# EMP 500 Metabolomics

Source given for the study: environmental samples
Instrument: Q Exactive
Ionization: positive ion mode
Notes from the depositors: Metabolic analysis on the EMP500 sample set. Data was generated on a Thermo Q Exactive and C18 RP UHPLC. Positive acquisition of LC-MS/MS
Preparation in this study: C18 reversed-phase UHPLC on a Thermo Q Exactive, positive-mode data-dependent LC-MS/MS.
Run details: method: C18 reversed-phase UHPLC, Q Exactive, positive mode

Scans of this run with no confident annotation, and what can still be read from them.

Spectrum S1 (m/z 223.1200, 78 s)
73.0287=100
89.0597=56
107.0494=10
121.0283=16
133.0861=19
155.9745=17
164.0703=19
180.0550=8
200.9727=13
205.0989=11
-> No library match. No formula scored well. By mass alone: 89.0597 C4H9O2+, 73.0287 C3H5O2+. Possible markers: 89.0597 (polyethylene glycol unit).

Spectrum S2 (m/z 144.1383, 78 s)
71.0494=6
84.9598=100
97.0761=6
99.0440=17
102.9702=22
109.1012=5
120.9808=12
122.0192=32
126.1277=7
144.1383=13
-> Best ion formula, uncertain: C8H18NO+. Some main peaks are unassigned, so the spectrum may be mixed.

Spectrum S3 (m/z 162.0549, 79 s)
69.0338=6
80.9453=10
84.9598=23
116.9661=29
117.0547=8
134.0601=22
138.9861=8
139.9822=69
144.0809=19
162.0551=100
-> Composition C9H8NO2+; not identified further. May be an in-source fragment. Some main peaks are unassigned, so the spectrum may be mixed.

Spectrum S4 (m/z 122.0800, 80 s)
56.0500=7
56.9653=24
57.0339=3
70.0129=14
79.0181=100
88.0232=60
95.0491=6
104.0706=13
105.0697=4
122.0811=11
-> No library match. No formula scored well. Losses from the precursor: H2O to 104.0706. By mass alone: 104.0706 C4H10NO2+, 56.0500 C3H6N+.

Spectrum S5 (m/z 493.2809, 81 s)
84.0810=8 "C5H10N+"
98.0966=8 "C6H12N+"
112.1121=26 "C7H14N+"
129.1386=18 "C7H17N2+"
155.1180=14 "C8H15N2O+"
229.2019=9 "C11H25N4O+"
251.0691=8 "C16H11O3+"
265.0857=10 "C17H13O3+"
464.2552=11 "C27H34N3O4+"
493.2813=100 "precursor"
-> [M+H]+ of C28H36N4O4; a weak lead is O=C1C2c3cc(ccc3OC2c2ccc(O)cc2)C2CC(O)=NCCCN1CCCCNCCCN2 or something close to it. Class: 2-arylbenzofuran flavonoids. (p = 0.52).
Candidates for C28H36N4O4 [M+H]+, with the chance of each: O=C1C2c3cc(ccc3OC2c2ccc(O)cc2)C2CC(O)=NCCCN1CCCCNCCCN2 0.42 | O=C1CC2NCCCNCCCCN(CCCN1)C(=O)C1c3c(cccc32)OC1c1ccc(O)cc1 0.13 | O=C1CC2NCCCNCCCCN(CCCN1)C(=O)C=Cc1ccc(O)c(c1)Oc1ccc2cc1 0.06 | something else 0.39

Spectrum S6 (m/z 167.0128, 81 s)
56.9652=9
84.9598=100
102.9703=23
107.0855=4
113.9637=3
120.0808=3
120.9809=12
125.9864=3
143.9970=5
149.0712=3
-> Reads as inorganic or metal-containing ion. (p = 0.80)

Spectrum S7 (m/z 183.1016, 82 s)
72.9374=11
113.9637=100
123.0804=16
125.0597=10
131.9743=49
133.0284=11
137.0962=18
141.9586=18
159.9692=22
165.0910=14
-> Ion C10H15O3+, likely [M+H]+ of C10H14O3; structure open. Some main peaks are unassigned, so the spectrum may be mixed.

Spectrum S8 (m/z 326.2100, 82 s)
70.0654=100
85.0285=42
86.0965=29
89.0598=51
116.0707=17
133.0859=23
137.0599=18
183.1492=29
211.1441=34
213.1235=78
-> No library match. Formula candidates: C13H32N3O4S+ 0.12. By mass alone: 116.0707 C5H10NO2+, 89.0598 C4H9O2+, 86.0965 C5H12N+, 85.0285 C4H5O2+, 70.0654 C4H8N+. Possible markers: 89.0598 (polyethylene glycol unit), 86.0965 (leucine or isoleucine immonium), 70.0654 (proline immonium).

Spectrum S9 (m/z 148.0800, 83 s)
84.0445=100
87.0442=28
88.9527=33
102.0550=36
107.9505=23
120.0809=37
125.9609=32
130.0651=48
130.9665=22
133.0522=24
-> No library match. No formula scored well.

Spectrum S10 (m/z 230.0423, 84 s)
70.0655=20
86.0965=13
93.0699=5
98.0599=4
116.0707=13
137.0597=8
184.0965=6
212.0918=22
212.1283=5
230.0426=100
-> Best ion formula, uncertain: C10H9NNaO4+. This ion alone may not settle the call.

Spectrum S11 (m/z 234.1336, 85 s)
72.0446=5 "C3H6NO+"
88.0394=8 "C3H6NO2+"
104.0707=100 "C4H10NO2+"
130.0499=5 "C5H8NO3+"
140.1070=6 "C8H14NO+"
158.1177=22 "C8H16NO2+"
184.0970=7 "C9H14NO3+"
202.1075=9 "C9H16NO4+"
216.1236=12 "C10H18NO4+"
234.1322=12 "precursor"
-> Tentatively Methyl pantothenate, COC(=O)CCNC(=O)C(O)C(C)(C)CO (C10H19NO5, [M+H]+). (p = 0.63).
Candidates for C10H19NO5 [M+H]+, with the chance of each: Methyl pantothenate, COC(=O)CCNC(=O)C(O)C(C)(C)CO 0.63 | something else 0.37

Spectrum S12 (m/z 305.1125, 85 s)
128.0707=100 "C6H10NO2+"
172.0394=32 "C10H6NO2+"
172.0756=17 "C11H10NO+"
190.0499=14 "C10H8NO3+"
200.1070=48 "C13H14NO+"
217.1336=27 "C13H17N2O+"
264.0178=31
270.0758=17 "C15H12NO4+"
282.0283=38
305.1129=21 "precursor"
-> Best ion formula, uncertain: C15H17N2O5+. (p = 0.55)

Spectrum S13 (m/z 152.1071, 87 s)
56.9653=8
79.0544=3 "C6H7+"
89.0597=8
93.0699=4 "C7H9+"
95.0492=3 "C6H7O+"
107.0492=11 "C7H7O+"
107.0856=4 "C8H11+"
109.0523=6 "C6H7NO+•"
123.0804=9 "C8H11O+"
152.1070=100 "precursor"
-> Ion C9H14NO+, likely [M+H]+ of C9H13NO; structure open. (p = 0.77)

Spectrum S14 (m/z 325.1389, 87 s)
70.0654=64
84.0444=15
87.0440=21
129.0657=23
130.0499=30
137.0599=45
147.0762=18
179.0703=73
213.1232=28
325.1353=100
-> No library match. Formula candidates: C15H21N2O6+ 0.85. Top candidate: [M+H]+ of C15H20N2O6. If C15H21N2O6+: peaks explained: 213.1232 C10H17N2O3+, 179.0703 C10H11O3+, 147.0762 C5H11N2O3+, 137.0599 C8H9O2+, 130.0499 C5H8NO3+, 129.0657 C5H9N2O2+, 87.0440 C4H7O2+, 84.0444 C4H6NO+, 70.0654 C4H8N+.

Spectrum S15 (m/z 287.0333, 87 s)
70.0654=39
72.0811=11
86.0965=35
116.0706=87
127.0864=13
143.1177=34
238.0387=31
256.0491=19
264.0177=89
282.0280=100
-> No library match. No formula scored well. By mass alone: 86.0965 C5H12N+, 72.0811 C4H10N+, 70.0654 C4H8N+. Possible markers: 86.0965 (leucine or isoleucine immonium), 70.0654 (proline immonium).

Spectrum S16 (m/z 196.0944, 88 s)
73.0287=27 "C3H5O2+"
84.0809=7 "C5H10N+"
89.0598=100 "C4H9O2+"
133.0860=21 "C6H13O3+"
145.0286=7
149.9615=8
151.0964=7
177.0545=9
179.1183=11
196.0951=68 "precursor"
-> Ion C8H15NNaO3+, likely [M+Na]+ of C8H15NO3; structure open. (p = 0.74).
Candidates for C8H15NO3 [M+Na]+, with the chance of each: 6-Acetamidohexanoic acid, CC(=O)NCCCCCC(=O)O 0.27 | swainsonine, OC1CN2CCCC(O)C2C1O 0.05 | something else 0.68

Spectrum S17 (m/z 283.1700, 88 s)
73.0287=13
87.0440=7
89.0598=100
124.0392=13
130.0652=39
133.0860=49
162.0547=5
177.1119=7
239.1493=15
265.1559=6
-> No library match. No formula scored well. By mass alone: 89.0598 C4H9O2+, 87.0440 C4H7O2+, 73.0287 C3H5O2+. Possible markers: 89.0598 (polyethylene glycol unit).

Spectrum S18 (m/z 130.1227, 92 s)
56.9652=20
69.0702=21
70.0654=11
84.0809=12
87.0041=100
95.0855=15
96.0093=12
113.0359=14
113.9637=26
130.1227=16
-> Ion C7H16NO+, likely [M+H]+ of C7H15NO; structure open. Some main peaks are unassigned, so the spectrum may be mixed.

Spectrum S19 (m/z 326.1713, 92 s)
70.0654=35 "C4H8N+"
89.0597=14 "C4H9O2+"
110.0713=26 "C5H8N3+"
156.0768=14 "C6H10N3O2+"
183.1494=10 "C10H19N2O+"
211.1442=7 "C11H19N2O2+"
213.1235=12 "C10H17N2O3+"
262.1549=8 "C14H20N3O2+"
280.1652=100 "C14H22N3O3+"
326.1707=84 "precursor"
-> Ion C15H24N3O5+, likely [M+H]+ of C15H23N3O5; structure open. (p = 0.70)

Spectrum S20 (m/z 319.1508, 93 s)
86.0965=12 "C5H12N+"
158.0450=20
159.1127=12 "C7H15N2O2+"
173.1286=15
186.0397=11
204.0503=17 "C8H6N5O2+"
259.1187=19 "C13H15N4O2+"
277.1291=100 "C13H17N4O3+"
302.1242=53 "C14H16N5O3+"
319.1514=71 "precursor"
-> Best ion formula, uncertain: C14H19N6O3+. A better scan would help confirm this. (p = 0.74)

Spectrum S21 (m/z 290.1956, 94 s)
70.0654=69 "C4H8N+"
72.0810=33 "C4H10N+"
84.0808=29 "C5H10N+"
86.0965=61 "C5H12N+"
130.0496=26 "C5H8NO3+"
191.1068=26 "C12H15O2+"
231.0767=100
245.1758=60 "C13H25O4+"
272.1860=56 "C14H26NO4+"
290.1963=95 "precursor"
-> Best ion formula, uncertain: C14H28NO5+. (p = 0.55)

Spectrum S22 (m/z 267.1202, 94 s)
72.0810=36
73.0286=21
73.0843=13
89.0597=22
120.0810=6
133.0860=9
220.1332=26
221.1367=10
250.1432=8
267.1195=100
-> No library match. No formula scored well. By mass alone: 133.0860 C6H13O3+, 120.0810 C8H10N+, 89.0597 C4H9O2+, 73.0286 C3H5O2+, 72.0810 C4H10N+. Possible markers: 133.0860 (polyethylene glycol unit), 120.0810 (phenylalanine immonium), 89.0597 (polyethylene glycol unit).

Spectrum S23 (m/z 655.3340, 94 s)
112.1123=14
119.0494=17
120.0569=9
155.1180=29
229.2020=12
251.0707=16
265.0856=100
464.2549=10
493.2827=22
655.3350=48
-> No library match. No formula scored well. Losses from the precursor: C6H10O5 to 493.2827. By mass alone: 155.1180 C8H15N2O+, 112.1123 C7H14N+.

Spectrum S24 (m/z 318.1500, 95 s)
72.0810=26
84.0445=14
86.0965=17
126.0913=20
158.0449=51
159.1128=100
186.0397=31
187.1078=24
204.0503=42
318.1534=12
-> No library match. No formula scored well. By mass alone: 86.0965 C5H12N+, 84.0445 C4H6NO+, 72.0810 C4H10N+. Possible markers: 86.0965 (leucine or isoleucine immonium).

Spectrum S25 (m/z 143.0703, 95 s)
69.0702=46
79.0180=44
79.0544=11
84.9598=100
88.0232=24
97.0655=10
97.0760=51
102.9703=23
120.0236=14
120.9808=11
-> Composition C7H11O3+; not identified further. A better scan would help confirm this. Some main peaks are unassigned, so the spectrum may be mixed.

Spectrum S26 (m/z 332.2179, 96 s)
72.0811=18 "C4H10N+"
74.0603=9 "C3H8NO+"
86.0965=9 "C5H12N+"
101.0709=15 "C4H9N2O+"
128.1069=7 "C7H14NO+"
129.1022=6 "C6H13N2O+"
166.0974=6 "C8H12N3O+"
173.1285=100 "C8H17N2O2+"
187.1441=11 "C9H19N2O2+"
201.1233=24 "C9H17N2O3+"
-> Ion C15H30N3O5+, likely [M+H]+ of C15H29N3O5; structure open. (p = 0.97).
Candidates for C15H29N3O5 [M+H]+, with the chance of each: Thr-Val-Leu, CC(C)CC(NC(=O)C(NC(=O)C(N)C(C)O)C(C)C)C(=O)O 0.20 | Thr-Val-Ile, CCC(C)C(NC(=O)C(NC(=O)C(N)C(C)O)C(C)C)C(=O)O 0.14 | something else 0.66

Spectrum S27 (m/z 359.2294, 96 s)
70.0654=42 "C4H8N+"
72.0810=54 "C4H10N+"
84.0445=22 "C4H6NO+"
86.0965=100 "C5H12N+"
132.1019=69 "C6H14NO2+"
182.1287=36 "C9H16N3O+"
183.1127=64 "C9H15N2O2+"
200.1398=17 "C9H18N3O2+"
201.1233=32 "C9H17N2O3+"
341.2180=18 "C16H29N4O4+"
-> [M+H]+ of C16H30N4O5; a weak lead is Gln-Val-Leu, CC(C)CC(NC(=O)C(NC(=O)C(N)CCC(N)=O)C(C)C)C(=O)O or something close to it. (p = 0.51).
Candidates for C16H30N4O5 [M+H]+, with the chance of each: Gln-Val-Leu, CC(C)CC(NC(=O)C(NC(=O)C(N)CCC(N)=O)C(C)C)C(=O)O 0.33 | Gln-Val-Ile, CCC(C)C(NC(=O)C(NC(=O)C(N)CCC(N)=O)C(C)C)C(=O)O 0.12 | something else 0.55

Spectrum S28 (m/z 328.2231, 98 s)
70.0655=35 "C4H8N+"
72.0811=41 "C4H10N+"
86.0965=54 "C5H12N+"
89.0598=34
116.0706=100 "C5H10NO2+"
120.0808=48 "C8H10N+"
133.0860=19
166.0500=16 "C8H8NO3+"
185.1649=48 "C10H21N2O+"
213.1599=18 "C11H21N2O2+"
-> [M+H]+ of C16H29N3O4; a weak lead is Leu-Val-Pro, CC(C)CC(N)C(=O)NC(C(=O)N1CCCC1C(=O)O)C(C)C or something close to it. Class: Carboxylic acids and derivatives. (p = 0.51).
Candidates for C16H29N3O4 [M+H]+, with the chance of each: Ile-Val-Pro, CCC(C)C(N)C(=O)NC(C(=O)N1CCCC1C(=O)O)C(C)C 0.10 | Val-Ile-Pro, CCC(C)C(NC(=O)C(N)C(C)C)C(=O)N1CCCC1C(=O)O 0.08 | Leu-Val-Pro, CC(C)CC(N)C(=O)NC(C(=O)N1CCCC1C(=O)O)C(C)C 0.06 | Val-Leu-Pro, CC(C)CC(NC(=O)C(N)C(C)C)C(=O)N1CCCC1C(=O)O 0.04 | something else 0.72

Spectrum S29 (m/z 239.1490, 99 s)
73.0287=8 "C3H5O2+"
89.0598=100 "C4H9O2+ from *CCOCCO"
133.0859=36 "C6H13O3+ from *CCOCCOCCO"
151.0392=7
193.0609=5
195.1230=9 "C8H19O5+"
197.0804=7
220.1329=5
221.1302=7
239.1458=8
-> Likely pentaethylene glycol, OCCOCCOCCOCCOCCO (C10H22O6, [M+H]+). Class: Organooxygen compounds. (p = 0.76).
Candidates for C10H22O6 [M+H]+, with the chance of each: pentaethylene glycol, OCCOCCOCCOCCOCCO 0.76 | something else 0.24

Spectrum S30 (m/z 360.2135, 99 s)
70.0654=51 "C4H8N+"
72.0810=56 "C4H10N+"
86.0965=100 "C5H12N+"
118.0862=22 "C5H12NO2+"
132.1019=55 "C6H14NO2+"
183.1128=54 "C9H15N2O2+"
197.1286=19 "C10H17N2O2+"
201.1234=50 "C9H17N2O3+"
213.1233=23 "C10H17N2O3+"
215.1391=20 "C10H19N2O3+"
-> [M+H]+ of C16H29N3O6; a weak lead is Glu-Val-Ile, CCC(C)C(NC(=O)C(NC(=O)C(N)CCC(=O)O)C(C)C)C(=O)O or something close to it. (p = 0.52).
Candidates for C16H29N3O6 [M+H]+, with the chance of each: Glu-Val-Ile, CCC(C)C(NC(=O)C(NC(=O)C(N)CCC(=O)O)C(C)C)C(=O)O 0.25 | Glu-Val-Leu, CC(C)CC(NC(=O)C(NC(=O)C(N)CCC(=O)O)C(C)C)C(=O)O 0.13 | something else 0.62

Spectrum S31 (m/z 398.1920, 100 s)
70.0654=7 "C4H8N+"
86.0964=5 "C5H12N+"
89.0598=4 "C4H9O2+"
110.0713=7 "C5H8N3+"
316.1653=14 "C17H22N3O3+"
317.1460=4
334.1756=20 "C17H24N3O4+"
352.1868=69 "C17H26N3O5+"
353.1938=6
398.1921=100 "precursor"
-> Best ion formula, uncertain: C18H28N3O7+. (p = 0.64)

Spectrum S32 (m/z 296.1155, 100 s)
97.1012=15 "C7H13+"
107.0855=12 "C8H11+"
120.0807=12 "C8H10N+"
125.0960=18 "C8H13O+"
126.0219=83 "C2H8NO3S+"
153.0911=14 "C9H13O2+"
232.1000=20 "C10H18NO3S+"
260.0948=100 "C11H18NO4S+"
278.1053=42 "C11H20NO5S+"
296.1150=14 "precursor"
-> Tentatively azelaoyltaurine, O=C(O)CCCCCCCC(=O)NCCS(=O)(=O)O (C11H21NO6S, [M+H]+). (p = 0.60).
Candidates for C11H21NO6S [M+H]+, with the chance of each: azelaoyltaurine, O=C(O)CCCCCCCC(=O)NCCS(=O)(=O)O 0.60 | something else 0.40

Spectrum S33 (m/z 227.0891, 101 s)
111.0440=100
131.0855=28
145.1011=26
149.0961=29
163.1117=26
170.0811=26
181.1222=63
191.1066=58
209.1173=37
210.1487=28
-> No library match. No formula scored well.

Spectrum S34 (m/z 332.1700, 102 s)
70.0654=15 "C4H8N+"
84.0808=9 "C5H10N+"
86.0965=22 "C5H12N+"
100.0393=45 "C4H6NO2+"
118.0498=15 "C4H8NO3+"
126.0913=17 "C7H12NO+"
146.0448=100 "C5H8NO4+"
173.1286=8
286.1644=20 "C14H24NO5+"
332.1696=10 "precursor"
-> Ion C15H26NO7+, likely [M+H]+ of C15H25NO7; structure open. (p = 0.84)
